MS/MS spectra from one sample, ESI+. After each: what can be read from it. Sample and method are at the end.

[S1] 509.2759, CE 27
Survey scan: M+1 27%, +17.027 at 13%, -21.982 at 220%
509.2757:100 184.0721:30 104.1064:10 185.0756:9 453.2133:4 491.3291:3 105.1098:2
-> Precursor loses C4H8 to 453.2133. Fragments with one fitting formula: 104.1064 C5H14NO+. Retention 168 s.

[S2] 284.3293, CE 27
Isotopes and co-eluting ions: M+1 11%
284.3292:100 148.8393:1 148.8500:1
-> Ion formula C19H42N+; adduct and structure open. This scan alone may not settle the call. Retention 180 s.

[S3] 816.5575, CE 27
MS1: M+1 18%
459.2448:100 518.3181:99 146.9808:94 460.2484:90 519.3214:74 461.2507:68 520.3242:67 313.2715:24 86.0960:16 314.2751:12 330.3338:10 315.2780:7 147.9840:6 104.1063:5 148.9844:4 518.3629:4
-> Fragments with one fitting formula: 104.1063 C5H14NO+, 86.0960 C5H12N+. Retention 179 s.

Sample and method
Sample origin: Helicoverpa armigera
MS platform: Thermo Fusion Tribrid Orbitrap
Study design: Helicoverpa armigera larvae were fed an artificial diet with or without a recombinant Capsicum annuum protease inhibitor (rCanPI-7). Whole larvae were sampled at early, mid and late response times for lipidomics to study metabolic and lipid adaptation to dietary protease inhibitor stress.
Time: mid response (12-24 h)
Treatment: artificial diet (control)
Medium: artificial diet
Method: positive mode
Material: whole larvae
Data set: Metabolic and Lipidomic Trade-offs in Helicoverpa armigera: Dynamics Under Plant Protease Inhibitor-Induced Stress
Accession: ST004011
